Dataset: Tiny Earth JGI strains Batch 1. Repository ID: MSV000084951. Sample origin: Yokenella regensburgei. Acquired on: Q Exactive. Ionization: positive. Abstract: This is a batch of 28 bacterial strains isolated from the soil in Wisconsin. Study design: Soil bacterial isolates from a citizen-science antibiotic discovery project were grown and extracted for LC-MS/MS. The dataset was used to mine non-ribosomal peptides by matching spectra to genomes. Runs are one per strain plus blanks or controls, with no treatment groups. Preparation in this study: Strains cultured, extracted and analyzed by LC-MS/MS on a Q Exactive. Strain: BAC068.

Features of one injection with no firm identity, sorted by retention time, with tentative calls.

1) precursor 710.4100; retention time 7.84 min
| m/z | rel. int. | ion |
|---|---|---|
| 710.409 | 20 | C33H56N7O10+ precursor |
| 478.269 | 19 | C23H36N5O6+ |
| 280.167 | 37 | C14H22N3O3+ |
| 272.161 | 29 | C12H22N3O4+ |
| 215.140 | 79 | C10H19N2O3+ |
| 209.093 | 20 | C10H13N2O3+ |
| 155.082 | 24 | C7H11N2O2+ |
| 86.097 | 39 | C5H12N+ |
| 72.082 | 100 | C4H10N+ |
| 70.066 | 62 | C4H8N+ |
Assignment: [M+H]+ of C33H55N7O10; probably CC(C)CC(NC(=O)C(NC(=O)C1CCCN1C(=O)C(N)CCC(=O)O)C(C)C)C(=O)NCC(=O)N1CCCC1C(=O)NC(C(=O)O)C(C)C or a near isomer.
Structure candidates for C33H55N7O10 [M+H]+, most likely first: CC(C)CC(NC(=O)C(NC(=O)C1CCCN1C(=O)C(N)CCC(=O)O)C(C)C)C(=O)NCC(=O)N1CCCC1C(=O)NC(C(=O)O)C(C)C (74%); something else (26%)

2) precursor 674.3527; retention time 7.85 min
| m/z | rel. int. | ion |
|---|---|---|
| 674.351 | 12 | C32H48N7O9+ precursor |
| 527.284 | 17 | C23H39N6O8+ |
| 430.230 | 12 | C18H32N5O7+ |
| 245.129 | 14 | C14H17N2O2+ |
| 226.119 | 20 | C10H16N3O3+ |
| 217.134 | 31 | C13H17N2O+ |
| 198.124 | 6 | C9H16N3O2+ |
| 120.081 | 29 | C8H10N+ |
| 115.087 | 6 | C5H11N2O+ |
| 70.066 | 100 | C4H8N+ |
Assignment: [M+H]+ of C32H47N7O9; a weak lead is CC(C)C(NC(=O)C(CO)NC(=O)C(CCC(N)=O)NC(=O)C1CCCN1C(=O)C1CCCN1C(=O)C(N)Cc1ccccc1)C(=O)O or something close to it. Class: Polypeptides.
Structure candidates for C32H47N7O9 [M+H]+, most likely first: CC(C)C(NC(=O)C(CO)NC(=O)C(CCC(N)=O)NC(=O)C1CCCN1C(=O)C1CCCN1C(=O)C(N)Cc1ccccc1)C(=O)O (69%); something else (31%)

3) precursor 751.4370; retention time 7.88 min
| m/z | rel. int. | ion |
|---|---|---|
| 489.236 | 31 | C24H33N4O7+ |
| 413.241 | 45 |  |
| 263.140 | 27 | C14H19N2O3+ |
| 261.124 | 18 | C14H17N2O3+ |
| 233.129 | 15 | C13H17N2O2+ |
| 197.129 | 19 | C10H17N2O2+ |
| 169.134 | 16 | C9H17N2O+ |
| 136.076 | 17 | C8H10NO+ |
| 72.082 | 18 | C4H10N+ |
| 70.066 | 100 | C4H8N+ |
Assignment: C35H59N8O10+; most likely C35H58N8O10 as [M+H]+. No structure assigned. Class: Polypeptides.

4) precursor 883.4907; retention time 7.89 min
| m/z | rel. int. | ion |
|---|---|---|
| 656.363 | 100 | C29H50N7O10+ |
| 424.746 | 5 |  |
| 308.197 | 18 | C16H26N3O3+ |
| 230.114 | 7 | C9H16N3O4+ |
| 228.135 | 6 | C10H18N3O3+ |
| 211.145 | 7 | C11H19N2O2+ |
| 200.140 | 13 | C9H18N3O2+ |
| 183.150 | 8 | C10H19N2O+ |
| 86.097 | 32 | C5H12N+ |
| 70.066 | 28 | C4H8N+ |
Assignment: C39H67N10O13+; most likely C39H66N10O13 as [M+H]+. No structure assigned.

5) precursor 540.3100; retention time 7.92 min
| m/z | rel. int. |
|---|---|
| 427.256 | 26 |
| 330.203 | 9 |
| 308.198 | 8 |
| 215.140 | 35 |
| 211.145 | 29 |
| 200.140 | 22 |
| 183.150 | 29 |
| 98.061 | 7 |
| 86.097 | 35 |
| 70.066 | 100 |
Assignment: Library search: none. No formula scored well. Fragments with one fitting formula: 98.061 C5H8NO+, 86.097 C5H12N+. Possible markers: 86.097 (leucine or isoleucine immonium).

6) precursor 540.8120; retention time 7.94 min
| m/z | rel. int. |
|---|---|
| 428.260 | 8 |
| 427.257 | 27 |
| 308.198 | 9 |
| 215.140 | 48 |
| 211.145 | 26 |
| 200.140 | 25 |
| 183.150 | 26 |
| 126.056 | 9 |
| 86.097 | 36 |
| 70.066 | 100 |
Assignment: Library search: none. No formula scored well. Fragments with one fitting formula: 126.056 C6H8NO2+, 86.097 C5H12N+. Possible markers: 86.097 (leucine or isoleucine immonium).

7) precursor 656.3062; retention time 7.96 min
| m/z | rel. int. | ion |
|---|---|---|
| 539.225 | 12 |  |
| 411.167 | 18 |  |
| 296.140 | 25 | C17H18N3O2+ |
| 268.145 | 15 | C16H18N3O+ |
| 228.135 | 12 | C10H18N3O3+ |
| 199.087 | 17 | C12H11N2O+ |
| 171.092 | 36 | C11H11N2+ |
| 144.081 | 28 | C10H10N+ |
| 86.097 | 15 | C5H12N+ |
| 70.066 | 100 | C4H8N+ |
Assignment: C31H42N7O9+; most likely C31H41N7O9 as [M+H]+. No structure assigned.
Structure candidates for C31H41N7O9 [M+H]+, most likely first: CC(C)C(NC(=O)C(CCC(N)=O)NC(=O)C(CC(=O)O)NC(=O)C1Cc2c([nH]c3ccccc23)CN1C(=O)C1CCCN1)C(=O)O (in silico) (11%); something else (89%)

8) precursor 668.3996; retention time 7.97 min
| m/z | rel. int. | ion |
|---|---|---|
| 668.399 | 18 | C31H54N7O9+ precursor |
| 555.316 | 29 | C25H43N6O8+ |
| 440.251 | 26 | C20H34N5O6+ |
| 248.125 | 14 | C9H18N3O5+ |
| 229.155 | 65 | C11H21N2O3+ |
| 212.104 | 42 | C9H14N3O3+ |
| 211.145 | 24 | C11H19N2O2+ |
| 183.150 | 28 | C10H19N2O+ |
| 86.097 | 33 | C5H12N+ |
| 70.066 | 100 | C4H8N+ |
Assignment: [M+H]+ of C31H53N7O9; a weak lead is CCC(C)C(N)C(=O)N1CCCC1C(=O)N1CCCC1C(=O)NC(CC(C)C)C(=O)NC(C(=O)NC(CCC(N)=O)C(=O)O)C(C)O or something close to it. Class: Polypeptides.

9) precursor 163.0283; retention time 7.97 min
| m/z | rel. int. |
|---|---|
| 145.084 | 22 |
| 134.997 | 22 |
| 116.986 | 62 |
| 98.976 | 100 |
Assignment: Reads as inorganic or metal-containing ion.

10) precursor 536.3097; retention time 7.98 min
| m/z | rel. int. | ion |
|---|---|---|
| 536.310 | 18 | C26H42N5O7+ precursor |
| 326.172 | 76 | C15H24N3O5+ |
| 320.197 | 8 | C17H26N3O3+ |
| 229.119 | 48 | C10H17N2O4+ |
| 223.145 | 90 | C12H19N2O2+ |
| 195.150 | 50 | C11H19N2O+ |
| 167.155 | 100 | C10H19N2+ |
| 98.097 | 22 | C6H12N+ |
| 84.082 | 23 | C5H10N+ |
| 70.066 | 19 | C4H8N+ |
Assignment: Ion formula probably C26H42N5O7+.

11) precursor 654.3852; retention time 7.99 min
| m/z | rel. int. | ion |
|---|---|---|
| 427.256 | 100 | C20H35N4O6+ |
| 330.203 | 15 | C15H28N3O5+ |
| 308.198 | 9 | C16H26N3O3+ |
| 211.145 | 21 | C11H19N2O2+ |
| 200.140 | 14 | C9H18N3O2+ |
| 183.150 | 23 | C10H19N2O+ |
| 126.056 | 7 | C6H8NO2+ |
| 98.061 | 8 | C5H8NO+ |
| 86.097 | 32 | C5H12N+ |
| 70.066 | 62 | C4H8N+ |
Assignment: [M+H]+ of C30H51N7O9; a weak lead is CCC(C)C(NC(=O)C(N)CC(N)=O)C(=O)N1CCCC1C(=O)N1CCCC1C(=O)NC(CC(C)C)C(=O)NC(C(=O)O)C(C)O or something close to it. Class: Polypeptides.
Structure candidates for C30H51N7O9 [M+H]+, most likely first: CCC(C)C(NC(=O)C(N)CC(N)=O)C(=O)N1CCCC1C(=O)N1CCCC1C(=O)NC(CC(C)C)C(=O)NC(C(=O)O)C(C)O (51%); CC(C)CC(NC(=O)C1CCCN1C(=O)C1CCCN1C(=O)C(CC(C)C)NC(=O)C(N)CC(N)=O)C(=O)NC(C(=O)O)C(C)O (6%); CCC(C)C(NC(=O)C1CCCN1C(=O)C1CCCN1C(=O)C(NC(=O)C(N)CC(N)=O)C(C)CC)C(=O)NC(C(=O)O)C(C)O (in silico) (3%); something else (40%)

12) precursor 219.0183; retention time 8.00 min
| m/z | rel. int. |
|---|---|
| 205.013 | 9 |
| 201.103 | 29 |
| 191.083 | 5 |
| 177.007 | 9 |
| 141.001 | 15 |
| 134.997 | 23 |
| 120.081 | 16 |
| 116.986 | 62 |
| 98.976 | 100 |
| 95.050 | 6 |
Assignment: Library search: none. Ranked ion formulas (unconfirmed): C4H13O6P2+, score 0.23.

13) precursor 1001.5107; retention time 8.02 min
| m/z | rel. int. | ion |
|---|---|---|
| 1001.510 | 100 | C50H69N10O12+ precursor |
| 594.326 | 37 |  |
| 365.219 | 28 |  |
| 337.224 | 53 |  |
| 252.135 | 26 | C12H18N3O3+ |
| 230.114 | 39 | C9H16N3O4+ |
| 183.150 | 49 | C10H19N2O+ |
| 155.082 | 50 | C7H11N2O2+ |
| 136.076 | 19 | C8H10NO+ |
| 70.066 | 74 | C4H8N+ |
Assignment: [M+H]+ of C50H68N10O12; a weak lead is CCC(C)C(NC(=O)C1CCCN1C(=O)CNC(=O)C1CCCN1C(=O)C(Cc1ccccc1)NC(=O)C1CCCN1C(=O)C(N)Cc1ccc(O)cc1)C(=O)N1CCCC1C(=O)NC(CC(N)=O)C(=O)O or something close to it.
Structure candidates for C50H68N10O12 [M+H]+, most likely first: CCC(C)C(NC(=O)C1CCCN1C(=O)CNC(=O)C1CCCN1C(=O)C(Cc1ccccc1)NC(=O)C1CCCN1C(=O)C(N)Cc1ccc(O)cc1)C(=O)N1CCCC1C(=O)NC(CC(N)=O)C(=O)O (39%); something else (61%)

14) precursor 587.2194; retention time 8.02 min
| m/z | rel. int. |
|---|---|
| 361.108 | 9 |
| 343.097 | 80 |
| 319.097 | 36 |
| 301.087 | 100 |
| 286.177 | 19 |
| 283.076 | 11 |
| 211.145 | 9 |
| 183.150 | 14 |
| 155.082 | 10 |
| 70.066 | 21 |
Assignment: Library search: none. No formula scored well. Fragments with one fitting formula: 155.082 C7H11N2O2+.

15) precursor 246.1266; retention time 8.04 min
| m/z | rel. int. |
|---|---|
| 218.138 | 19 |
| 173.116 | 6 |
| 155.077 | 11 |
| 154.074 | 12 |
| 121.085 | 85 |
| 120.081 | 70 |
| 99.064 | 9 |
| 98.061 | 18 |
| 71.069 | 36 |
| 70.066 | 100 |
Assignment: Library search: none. No formula scored well. Fragments with one fitting formula: 120.081 C8H10N+, 98.061 C5H8NO+. Possible markers: 120.081 (phenylalanine immonium).

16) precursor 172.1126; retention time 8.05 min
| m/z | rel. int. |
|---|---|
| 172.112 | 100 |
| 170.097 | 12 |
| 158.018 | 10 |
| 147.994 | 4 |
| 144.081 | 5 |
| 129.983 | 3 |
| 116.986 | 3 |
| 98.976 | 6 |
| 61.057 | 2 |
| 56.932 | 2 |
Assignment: Ion formula probably C12H14N+.

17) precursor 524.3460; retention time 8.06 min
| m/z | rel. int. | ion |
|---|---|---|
| 312.192 | 23 | C15H26N3O4+ |
| 261.124 | 14 | C14H17N2O3+ |
| 233.129 | 14 | C13H17N2O2+ |
| 213.160 | 14 | C11H21N2O2+ |
| 197.129 | 55 | C10H17N2O2+ |
| 169.134 | 49 | C9H17N2O+ |
| 136.076 | 20 | C8H10NO+ |
| 120.081 | 25 | C8H10N+ |
| 116.071 | 31 | C5H10NO2+ |
| 70.066 | 100 | C4H8N+ |
Assignment: [M+H]+ of C26H45N5O6; a weak lead is CC(C)CC(NC(=O)C(N)C(C)C)C(=O)N1CCCC1C(=O)NC(C(=O)N1CCCC1C(=O)O)C(C)C or something close to it. Class: Polypeptides.
Structure candidates for C26H45N5O6 [M+H]+, most likely first: CC(C)CC(NC(=O)C(N)C(C)C)C(=O)N1CCCC1C(=O)NC(C(=O)N1CCCC1C(=O)O)C(C)C (16%); something else (84%)

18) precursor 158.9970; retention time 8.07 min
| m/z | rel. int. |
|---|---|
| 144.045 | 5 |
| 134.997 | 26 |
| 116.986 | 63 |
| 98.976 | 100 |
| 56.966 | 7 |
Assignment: Reads as inorganic or metal-containing ion.

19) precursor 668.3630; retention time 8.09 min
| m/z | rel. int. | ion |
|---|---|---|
| 555.315 | 25 | C25H43N6O8+ |
| 440.252 | 42 |  |
| 248.125 | 10 | C9H18N3O5+ |
| 229.155 | 77 | C11H21N2O3+ |
| 212.104 | 48 | C9H14N3O3+ |
| 211.145 | 20 | C11H19N2O2+ |
| 183.150 | 22 | C10H19N2O+ |
| 167.082 | 10 | C8H11N2O2+ |
| 86.097 | 22 | C5H12N+ |
| 70.066 | 100 | C4H8N+ |
Assignment: C30H50N7O10+; most likely C30H49N7O10 as [M+H]+. No structure assigned.

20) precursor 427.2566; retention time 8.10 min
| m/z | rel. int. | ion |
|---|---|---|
| 215.140 | 80 | C10H19N2O3+ |
| 213.124 | 20 | C10H17N2O3+ |
| 195.113 | 37 | C10H15N2O2+ |
| 167.118 | 30 | C9H15N2O+ |
| 155.082 | 21 | C7H11N2O2+ |
| 139.123 | 28 | C8H15N2+ |
| 128.107 | 36 | C7H14NO+ |
| 127.087 | 22 | C6H11N2O+ |
| 86.097 | 22 | C5H12N+ |
| 70.066 | 100 | C4H8N+ |
Assignment: C20H35N4O6+; most likely C20H34N4O6 as [M+H]+. No structure assigned. Class: Polypeptides.
Structure candidates for C20H34N4O6 [M+H]+, most likely first: CC(=O)NC(CC(C)C)C(=O)NCC(=O)N1CCCC1C(=O)NC(C(=O)O)C(C)C (in silico) (12%); something else (88%)

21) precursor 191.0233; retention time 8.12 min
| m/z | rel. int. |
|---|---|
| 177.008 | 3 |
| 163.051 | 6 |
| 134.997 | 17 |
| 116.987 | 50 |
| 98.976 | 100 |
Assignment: Likely calcium adduct ion: CaC5H11O5+.

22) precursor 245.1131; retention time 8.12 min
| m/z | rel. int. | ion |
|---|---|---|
| 217.134 | 17 |  |
| 172.113 | 4 |  |
| 154.074 | 13 | C7H10N2O2+• |
| 120.081 | 100 | C8H10N+ |
| 98.061 | 18 | C5H8NO+ |
| 70.066 | 86 | C4H8N+ |
Assignment: Ion formula probably C10H17N2O5+. May be an in-source fragment.

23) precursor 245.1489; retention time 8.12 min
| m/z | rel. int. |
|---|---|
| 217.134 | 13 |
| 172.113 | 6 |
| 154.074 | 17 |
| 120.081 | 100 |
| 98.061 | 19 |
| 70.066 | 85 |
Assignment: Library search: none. No formula scored well. Fragments with one fitting formula: 98.061 C5H8NO+.

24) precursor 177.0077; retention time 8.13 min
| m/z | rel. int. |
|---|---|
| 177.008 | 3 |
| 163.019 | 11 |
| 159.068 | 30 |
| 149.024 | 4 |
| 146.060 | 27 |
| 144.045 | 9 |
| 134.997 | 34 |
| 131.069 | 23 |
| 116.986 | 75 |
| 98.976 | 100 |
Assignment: Likely calcium adduct ion: CaC5H8NO2Na+.

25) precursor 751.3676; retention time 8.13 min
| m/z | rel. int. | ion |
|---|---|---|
| 489.236 | 28 | C24H33N4O7+ |
| 413.240 | 23 |  |
| 326.172 | 17 | C15H24N3O5+ |
| 263.140 | 26 | C14H19N2O3+ |
| 261.124 | 24 | C14H17N2O3+ |
| 233.129 | 17 | C13H17N2O2+ |
| 197.129 | 17 | C10H17N2O2+ |
| 169.134 | 22 | C9H17N2O+ |
| 136.076 | 25 | C8H10NO+ |
| 70.066 | 100 | C4H8N+ |
Assignment: [M+H]+ of C38H50N6O10; a weak lead is CC(C)C(NC(=O)C1CCCN1C(=O)C(N)Cc1ccc(O)cc1)C(=O)NC(CCC(=O)O)C(=O)N1CCCC1C(=O)NC(Cc1ccccc1)C(=O)O or something close to it. Class: Carboxylic acids and derivatives.
Structure candidates for C38H50N6O10 [M+H]+, most likely first: CC(C)C(NC(=O)C1CCCN1C(=O)C(N)Cc1ccc(O)cc1)C(=O)NC(CCC(=O)O)C(=O)N1CCCC1C(=O)NC(Cc1ccccc1)C(=O)O (61%); something else (39%)

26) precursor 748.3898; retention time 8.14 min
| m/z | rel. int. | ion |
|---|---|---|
| 421.172 | 30 |  |
| 328.224 | 100 | C16H30N3O4+ |
| 292.130 | 41 | C14H18N3O4+ |
| 231.171 | 26 | C11H23N2O3+ |
| 197.129 | 60 | C10H17N2O2+ |
| 181.098 | 38 | C9H13N2O2+ |
| 169.134 | 46 | C9H17N2O+ |
| 136.076 | 67 | C8H10NO+ |
| 72.082 | 37 | C4H10N+ |
| 70.066 | 66 | C4H8N+ |
Assignment: [M+H]+ of C35H53N7O11; a weak lead is CC(C)CC(NC(=O)C(NC(=O)C1CCCN1C(=O)C(CCC(=O)O)NC(=O)C(CCC(N)=O)NC(=O)C(N)Cc1ccc(O)cc1)C(C)C)C(=O)O or something close to it. Class: Carboxylic acids and derivatives.
Structure candidates for C35H53N7O11 [M+H]+, most likely first: CC(C)CC(NC(=O)C(NC(=O)C1CCCN1C(=O)C(CCC(=O)O)NC(=O)C(CCC(N)=O)NC(=O)C(N)Cc1ccc(O)cc1)C(C)C)C(=O)O (37%); something else (63%)

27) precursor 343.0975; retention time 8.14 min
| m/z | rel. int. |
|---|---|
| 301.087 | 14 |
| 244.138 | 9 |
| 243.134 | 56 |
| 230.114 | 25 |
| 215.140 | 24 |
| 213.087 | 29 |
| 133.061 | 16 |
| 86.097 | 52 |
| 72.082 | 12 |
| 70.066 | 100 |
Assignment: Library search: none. No formula scored well. Neutral losses: C2H2O to 301.087. Fragments with one fitting formula: 86.097 C5H12N+. Possible markers: 86.097 (leucine or isoleucine immonium).

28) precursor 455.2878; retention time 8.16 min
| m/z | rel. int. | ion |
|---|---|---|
| 356.219 | 20 | C17H30N3O5+ (C5H9NO lost) |
| 243.135 | 100 | C11H19N2O4+ |
| 215.140 | 40 | C10H19N2O3+ |
| 185.165 | 8 | C10H21N2O+ |
| 102.056 | 4 | C4H8NO2+ |
| 86.097 | 77 | C5H12N+ |
| 72.082 | 5 | C4H10N+ |
| 70.066 | 16 | C4H8N+ |
Assignment: C22H39N4O6+; most likely C22H38N4O6 as [M+H]+. No structure assigned. Class: Carboxylic acids and derivatives.
Structure candidates for C22H38N4O6 [M+H]+, most likely first: CCC(C)C1NC(=O)C(CCC(=O)O)NC(=O)C(C(C)CC)NC(=O)C(C(C)C)NC1=O (in silico) (5%); CCC(C)C1NC(=O)C(CCC(=O)O)NC(=O)C(C(C)C)NC(=O)C(C(C)CC)NC1=O (in silico) (3%); CCC(C)C1NC(=O)C(CCC(=O)O)NC(=O)C(CC(C)C)NC(=O)C(C(C)C)NC1=O (in silico) (3%); something else (89%)

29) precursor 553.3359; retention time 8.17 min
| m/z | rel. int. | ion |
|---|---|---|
| 326.208 | 100 | C16H28N3O4+ |
| 244.130 | 17 | C10H18N3O4+ |
| 229.155 | 68 | C11H21N2O3+ |
| 228.135 | 6 | C10H18N3O3+ |
| 211.145 | 5 | C11H19N2O2+ |
| 200.140 | 17 | C9H18N3O2+ |
| 183.150 | 6 | C10H19N2O+ |
| 126.056 | 6 | C6H8NO2+ |
| 86.097 | 13 | C5H12N+ |
| 70.066 | 63 | C4H8N+ |
Assignment: [M+H]+ of C26H44N6O7; a weak lead is CCC(C)C(NC(=O)C(N)CC(N)=O)C(=O)N1CCCC1C(=O)N1CCCC1C(=O)NC(CC(C)C)C(=O)O or something close to it. Class: Polypeptides.
Structure candidates for C26H44N6O7 [M+H]+, most likely first: CCC(C)C(NC(=O)C(N)CC(N)=O)C(=O)N1CCCC1C(=O)N1CCCC1C(=O)NC(CC(C)C)C(=O)O (14%); something else (86%)

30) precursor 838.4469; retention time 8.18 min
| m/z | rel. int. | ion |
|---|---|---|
| 594.328 | 36 |  |
| 365.218 | 34 | C17H33O8+ |
| 337.224 | 77 |  |
| 252.135 | 24 | C12H18N3O3+ |
| 240.171 | 19 | C12H22N3O2+ |
| 230.114 | 65 | C9H16N3O4+ |
| 217.134 | 21 | C13H17N2O+ |
| 183.150 | 73 | C10H19N2O+ |
| 155.082 | 69 | C7H11N2O2+ |
| 70.066 | 100 | C4H8N+ |
Assignment: [M+H]+ of C41H59N9O10; a weak lead is CCC(C)C(NC(=O)C1CCCN1C(=O)CNC(=O)C1CCCN1C(=O)C(Cc1ccccc1)NC(=O)C1CCCN1)C(=O)N1CCCC1C(=O)NC(CC(N)=O)C(=O)O or something close to it. Class: Peptidomimetics.
Structure candidates for C41H59N9O10 [M+H]+, most likely first: CCC(C)C(NC(=O)C1CCCN1C(=O)CNC(=O)C1CCCN1C(=O)C(Cc1ccccc1)NC(=O)C1CCCN1)C(=O)N1CCCC1C(=O)NC(CC(N)=O)C(=O)O (42%); CC(C)CC(NC(=O)C1CCCN1C(=O)CNC(=O)C1CCCN1C(=O)C(Cc1ccccc1)NC(=O)C1CCCN1)C(=O)N1CCCC1C(=O)NC(CC(N)=O)C(=O)O (in silico) (3%); something else (55%)
